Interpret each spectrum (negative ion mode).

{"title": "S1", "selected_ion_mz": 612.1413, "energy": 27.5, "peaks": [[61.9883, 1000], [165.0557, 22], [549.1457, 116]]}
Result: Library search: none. Tentative formulas, best first: C22H30NO19- (95% of fragment height).

{"title": "S2", "selected_ion_mz": 609.3853, "energy": 27.5, "peaks": [[59.0138, 1000, "C2H3O2-"], [61.9883, 29], [71.0138, 115, "C3H3O2-"], [73.0296, 33], [83.0139, 25], [85.0296, 76, "C4H5O2-"], [89.0246, 23], [101.0244, 63, "C4H5O3-"], [113.0246, 77, "C5H5O3-"], [161.0459, 25], [255.0295, 35], [271.0247, 78], [299.2592, 22], [300.0271, 131], [301.0341, 53], [345.3008, 37], [489.3431, 651, "C26H49O8-"], [490.3458, 75], [507.3529, 220], [508.3607, 28], [549.3636, 172], [550.3724, 21]]}
Result: Ion formula probably C30H57O12-. Confidence 0.83.

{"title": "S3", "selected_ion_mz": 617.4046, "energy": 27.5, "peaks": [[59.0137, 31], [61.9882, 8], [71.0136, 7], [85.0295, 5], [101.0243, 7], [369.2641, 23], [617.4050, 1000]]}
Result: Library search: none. No confident formula. Low-mass fragments fit 101.0243 C4H5O3-, 85.0295 C4H5O2-, 71.0136 C3H3O2-, 59.0137 C2H3O2-.

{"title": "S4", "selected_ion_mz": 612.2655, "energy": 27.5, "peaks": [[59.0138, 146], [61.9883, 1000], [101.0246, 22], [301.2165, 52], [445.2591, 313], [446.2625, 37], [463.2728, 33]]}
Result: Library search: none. No confident formula. Low-mass fragments fit 59.0138 C2H3O2-.

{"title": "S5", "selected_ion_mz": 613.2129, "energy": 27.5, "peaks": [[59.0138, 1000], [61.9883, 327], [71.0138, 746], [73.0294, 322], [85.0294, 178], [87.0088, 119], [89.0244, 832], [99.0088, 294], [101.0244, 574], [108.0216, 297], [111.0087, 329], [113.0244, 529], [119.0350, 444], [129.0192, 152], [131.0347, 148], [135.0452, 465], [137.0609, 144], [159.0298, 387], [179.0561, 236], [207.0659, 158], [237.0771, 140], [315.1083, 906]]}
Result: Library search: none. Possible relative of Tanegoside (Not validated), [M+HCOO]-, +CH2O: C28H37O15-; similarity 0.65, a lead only. Tentative formulas, best first: C28H37O15- (89% of fragment height); C22H38N4O14P- (97% of fragment height). Under C28H37O15-: fragments: 315.1083 C14H19O8-, 237.0771 C12H13O5-, 207.0659 C11H11O4-, 179.0561 C6H11O6-, 159.0298 C6H7O5-, 137.0609 C8H9O2-, 135.0452 C8H7O2-, 131.0347 C5H7O4-, 129.0192 C5H5O4-, 119.0350 C4H7O4-, 113.0244 C5H5O3-, 111.0087 C5H3O3-, 101.0244 C4H5O3-, 99.0088 C4H3O3-, 89.0244 C3H5O3-, 87.0088 C3H3O3-, 85.0294 C4H5O2-, 73.0294 C3H5O2-, 71.0138 C3H3O2-, 59.0138 C2H3O2-.

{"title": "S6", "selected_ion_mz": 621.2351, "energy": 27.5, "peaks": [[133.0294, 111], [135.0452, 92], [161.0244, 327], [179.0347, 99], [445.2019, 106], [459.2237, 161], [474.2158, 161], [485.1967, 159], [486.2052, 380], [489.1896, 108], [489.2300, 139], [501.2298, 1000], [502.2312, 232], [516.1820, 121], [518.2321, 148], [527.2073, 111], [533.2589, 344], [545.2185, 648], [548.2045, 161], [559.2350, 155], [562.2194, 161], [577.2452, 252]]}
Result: Likely formula C35H34N4O7 ([M-H]-, ion C35H33N4O7-).

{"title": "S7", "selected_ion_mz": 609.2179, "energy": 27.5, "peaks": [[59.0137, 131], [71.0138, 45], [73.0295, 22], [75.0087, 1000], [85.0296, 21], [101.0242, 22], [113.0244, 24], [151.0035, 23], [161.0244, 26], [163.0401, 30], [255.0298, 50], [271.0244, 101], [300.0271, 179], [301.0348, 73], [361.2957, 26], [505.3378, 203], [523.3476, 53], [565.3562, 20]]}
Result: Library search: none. No confident formula. Low-mass fragments fit 75.0087 C2H3O3-, 59.0137 C2H3O2-.

{"title": "S8", "selected_ion_mz": 615.2293, "energy": 27.5, "peaks": [[59.0137, 194, "C2H3O2-"], [61.9882, 81], [71.0138, 107, "C3H3O2-"], [73.0294, 120, "C3H5O2-"], [83.0138, 66, "C4H3O2-"], [87.0087, 42, "C3H3O3-"], [99.0088, 46, "C4H3O3-"], [100.0166, 41], [101.0245, 109, "C4H5O3-"], [111.0088, 103, "C5H3O3-"], [113.0246, 35], [113.9958, 432, "C4H2O4-•"], [115.0037, 185, "C4H3O4-"], [128.0115, 41], [139.0035, 41], [156.0063, 516, "C6H4O5-•"], [157.0142, 46, "C6H5O5-"], [161.0456, 27], [174.0167, 1000, "C6H6O6-•"], [175.0242, 72], [287.1649, 47], [511.2177, 133]]}
Result: Ion formula probably C28H39O15-. Confidence 0.77.

{"title": "S9", "selected_ion_mz": 621.2759, "energy": 27.5, "peaks": [[59.0138, 297, "C2H3O2-"], [71.0138, 133, "C3H3O2-"], [73.0294, 39], [85.0295, 41, "C4H5O2-"], [89.0244, 139, "C3H5O3-"], [101.0243, 80, "C4H5O3-"], [113.0245, 85, "C5H5O3-"], [119.0351, 43, "C4H7O4-"], [123.0453, 81, "C7H7O2-"], [133.0295, 367, "C8H5O2-"], [135.0452, 264, "C8H7O2-"], [150.0320, 71], [151.0400, 158, "C8H7O3-"], [161.0243, 1000, "C9H5O3-"], [162.0278, 50], [179.0349, 250, "C9H7O4-"], [203.0350, 68, "C11H7O4-"], [459.1512, 34], [487.1461, 41], [517.2650, 112, "C25H41O11-"], [535.2760, 83, "C25H43O12-"], [577.2856, 28]]}
Result: Ion formula probably C28H45O15-. Confidence 0.63.

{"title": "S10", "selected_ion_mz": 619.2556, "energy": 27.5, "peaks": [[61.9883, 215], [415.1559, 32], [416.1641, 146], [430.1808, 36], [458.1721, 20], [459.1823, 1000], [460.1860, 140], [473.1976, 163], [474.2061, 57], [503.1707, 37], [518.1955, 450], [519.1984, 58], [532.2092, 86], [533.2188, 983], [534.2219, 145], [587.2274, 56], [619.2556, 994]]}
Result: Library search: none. Tentative formulas, best first: C27H43N2O12S- (97% of fragment height). Precursor loses C6H10O4 to 473.1976.

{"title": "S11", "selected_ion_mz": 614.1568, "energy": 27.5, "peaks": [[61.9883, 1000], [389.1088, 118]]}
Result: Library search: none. Tentative formulas, best first: C22H32NO19- (93% of fragment height).

{"title": "S12", "selected_ion_mz": 609.3849, "energy": 27.5, "peaks": [[59.0138, 1000, "C2H3O2-"], [61.9883, 43], [71.0138, 114, "C3H3O2-"], [73.0293, 40, "C3H5O2-"], [83.0140, 43, "C4H3O2-"], [85.0294, 65, "C4H5O2-"], [101.0245, 62, "C4H5O3-"], [113.0245, 48, "C5H5O3-"], [161.0245, 67, "C9H5O3-"], [179.0355, 33], [271.0243, 51], [299.2606, 29], [300.0270, 113], [301.0336, 39], [345.3010, 58, "C20H41O4-"], [476.1352, 31], [489.3432, 814, "C26H49O8-"], [490.3459, 99], [507.3531, 266], [508.3574, 36], [549.3640, 148, "C28H53O10-"], [573.2005, 32]]}
Result: Ion formula probably C30H57O12-. Confidence 0.83.

{"title": "S13", "selected_ion_mz": 619.2028, "energy": 27.5, "peaks": [[55.0187, 33], [59.0136, 33], [83.0138, 891, "C4H3O2-"], [121.0294, 183, "C7H5O2-"], [123.0087, 35], [136.0528, 295, "C8H8O2-•"], [168.0425, 114, "C8H8O4-•"], [235.0968, 36], [356.1276, 86], [371.1496, 1000], [372.1522, 135]]}
Result: Likely formula C30H36O14 ([M-H]-, ion C30H35O14-). Confidence 0.90.

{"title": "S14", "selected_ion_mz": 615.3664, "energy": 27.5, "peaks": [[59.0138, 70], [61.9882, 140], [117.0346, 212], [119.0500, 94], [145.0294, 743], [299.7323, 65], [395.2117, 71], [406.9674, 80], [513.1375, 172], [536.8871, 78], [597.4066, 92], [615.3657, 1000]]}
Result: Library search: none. Tentative formulas, best first: C34H51N2O8- (62% of fragment height). Low-mass fragments fit 119.0500 C8H7O-, 59.0138 C2H3O2-.

{"title": "S15", "selected_ion_mz": 609.3484, "energy": 27.5, "peaks": [[57.0343, 34], [59.0138, 647, "C2H3O2-"], [61.9882, 78], [71.0138, 210, "C3H3O2-"], [73.0294, 49, "C3H5O2-"], [85.0294, 146, "C4H5O2-"], [89.0244, 50, "C3H5O3-"], [95.0138, 37], [96.9601, 63], [101.0245, 97, "C4H5O3-"], [113.0244, 141, "C5H5O3-"], [151.0037, 38], [161.0240, 33], [255.0295, 63], [271.0247, 146], [300.0274, 268], [301.0347, 95], [361.2947, 77], [505.3380, 1000, "C26H49O9-"], [506.3414, 99], [523.3484, 201, "C26H51O10-"], [565.3592, 112, "C28H53O11-"]]}
Result: Likely formula C29H54O13 ([M-H]-, ion C29H53O13-). Confidence 0.85.

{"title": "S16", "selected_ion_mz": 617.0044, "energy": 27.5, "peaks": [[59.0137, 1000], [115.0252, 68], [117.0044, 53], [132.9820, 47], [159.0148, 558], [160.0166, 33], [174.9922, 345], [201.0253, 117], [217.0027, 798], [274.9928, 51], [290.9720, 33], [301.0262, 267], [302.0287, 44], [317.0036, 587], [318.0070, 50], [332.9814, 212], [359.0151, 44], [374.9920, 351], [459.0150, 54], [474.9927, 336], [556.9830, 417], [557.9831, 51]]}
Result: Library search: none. No confident formula. Precursor loses C2H4O2 to 556.9830. Low-mass fragments fit 59.0137 C2H3O2-.

{"title": "S17", "selected_ion_mz": 611.2560, "energy": 27.5, "peaks": [[59.0138, 609, "C2H3O2-"], [71.0138, 335, "C3H3O2-"], [85.0294, 91, "C4H5O2-"], [89.0244, 290, "C3H5O3-"], [99.0451, 263, "C5H7O2-"], [101.0244, 147, "C4H5O3-"], [113.0244, 97, "C5H5O3-"], [119.0351, 70, "C4H7O4-"], [133.0297, 80, "C8H5O2-"], [161.0242, 216, "C9H5O3-"], [162.0275, 85], [163.0289, 46], [189.1280, 71, "C13H17O-"], [207.1387, 467, "C13H19O2-"], [251.1286, 717, "C14H19O4-"], [252.1312, 49], [300.0260, 51], [301.0310, 63], [302.0334, 60], [431.1917, 814], [432.1954, 55], [611.2592, 1000, "C26H43O16- (precursor)"]]}
Result: Likely formula C26H44O16 ([M-H]-, ion C26H43O16-). Confidence 0.90.

{"title": "S18", "selected_ion_mz": 619.2239, "energy": 27.5, "peaks": [[59.0138, 423, "C2H3O2-"], [61.9881, 50], [71.0138, 295, "C3H3O2-"], [85.0293, 61, "C4H5O2-"], [89.0244, 404, "C3H5O3-"], [96.9600, 55], [101.0244, 162, "C4H5O3-"], [113.0243, 118, "C5H5O3-"], [113.0608, 149, "C6H9O2-"], [119.0350, 154, "C4H7O4-"], [119.0500, 70, "C8H7O-"], [131.0713, 172, "C6H11O3-"], [135.0298, 43, "C4H7O5-"], [135.0450, 55, "C8H7O2-"], [161.0246, 71, "C9H5O3-"], [161.0457, 37], [163.0399, 68, "C9H7O3-"], [179.0354, 49, "C9H7O4-"], [179.0559, 181, "C6H11O6-"], [293.1241, 1000, "C12H21O8-"], [294.1278, 45], [457.1592, 51]]}
Result: Likely formula C27H40O16 ([M-H]-, ion C27H39O16-). Confidence 0.84.

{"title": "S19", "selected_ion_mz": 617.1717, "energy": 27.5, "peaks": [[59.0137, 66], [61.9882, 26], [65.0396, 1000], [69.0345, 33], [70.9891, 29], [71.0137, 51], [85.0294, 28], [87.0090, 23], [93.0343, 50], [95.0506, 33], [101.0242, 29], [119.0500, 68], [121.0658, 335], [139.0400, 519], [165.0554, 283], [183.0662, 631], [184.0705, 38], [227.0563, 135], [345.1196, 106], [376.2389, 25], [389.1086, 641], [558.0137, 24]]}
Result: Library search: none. Tentative formulas, best first: C20H34N4O16P- (96% of fragment height). Low-mass fragments fit 139.0400 C7H7O3-, 121.0658 C8H9O-, 119.0500 C8H7O-, 71.0137 C3H3O2-, 65.0396 C5H5-, 59.0137 C2H3O2-.

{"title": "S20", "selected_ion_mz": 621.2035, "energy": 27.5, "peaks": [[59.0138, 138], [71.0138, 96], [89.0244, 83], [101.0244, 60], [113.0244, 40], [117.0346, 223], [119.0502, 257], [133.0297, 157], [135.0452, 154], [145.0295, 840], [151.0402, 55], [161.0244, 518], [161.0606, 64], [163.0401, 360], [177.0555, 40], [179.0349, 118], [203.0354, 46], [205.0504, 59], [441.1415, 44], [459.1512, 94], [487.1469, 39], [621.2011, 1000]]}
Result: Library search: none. Tentative formulas, best first: C26H37O17- (91% of fragment height); C39H29N2O6- (91% of fragment height). The first would be C26H38O17 as [M-H]-. Under C26H37O17-: peaks explained: 487.1469 C21H27O13-, 459.1512 C20H27O12-, 441.1415 C20H25O11-, 205.0504 C11H9O4-, 203.0354 C11H7O4-, 179.0349 C9H7O4-, 177.0555 C10H9O3-, 163.0401 C9H7O3-, 161.0606 C10H9O2-, 161.0244 C9H5O3-, 151.0402 C8H7O3-, 145.0295 C9H5O2-, 135.0452 C8H7O2-, 133.0297 C8H5O2-, 119.0502 C8H7O-, 117.0346 C8H5O-, 113.0244 C5H5O3-, 101.0244 C4H5O3-, 89.0244 C3H5O3-, 71.0138 C3H3O2-, 59.0138 C2H3O2-. Precursor loses C6H10O5 to 459.1512.

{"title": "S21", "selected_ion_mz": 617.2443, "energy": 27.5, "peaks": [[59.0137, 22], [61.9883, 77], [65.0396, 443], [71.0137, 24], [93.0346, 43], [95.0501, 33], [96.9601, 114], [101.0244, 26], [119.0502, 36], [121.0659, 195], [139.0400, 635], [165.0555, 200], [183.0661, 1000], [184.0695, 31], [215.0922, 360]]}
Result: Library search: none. No confident formula. Low-mass fragments fit 139.0400 C7H7O3-, 121.0659 C8H9O-, 65.0396 C5H5-.

{"title": "S22", "selected_ion_mz": 609.2759, "energy": 27.5, "peaks": [[59.0138, 1000, "C2H3O2-"], [61.9882, 93], [71.0137, 675, "C3H3O2-"], [72.9930, 71, "C2HO3-"], [85.0295, 130, "C4H5O2-"], [87.0087, 63, "C3H3O3-"], [89.0244, 850, "C3H5O3-"], [95.0137, 49, "C5H3O2-"], [101.0244, 332, "C4H5O3-"], [108.0217, 46], [113.0244, 295, "C5H5O3-"], [119.0349, 370, "C4H7O4-"], [133.0300, 48, "C8H5O2-"], [135.0450, 43, "C8H7O2-"], [141.0194, 52, "C6H5O4-"], [143.0352, 101, "C6H7O4-"], [159.0300, 49, "C6H7O5-"], [161.0243, 111, "C9H5O3-"], [161.0454, 127, "C6H9O5-"], [179.0559, 564, "C6H11O6-"], [300.0268, 58], [549.2551, 318, "C25H41O13-"]]}
Result: Likely formula C25H42O13 ([M+CH3COO]-, ion C27H45O15-). Confidence 0.79.

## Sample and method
Source given for the study: Forsythia viridissima
Mass spectrometer: Q Exactive
Study: Reference metabolome of Forsythia viridissima, several tissues, redundant spectra removed
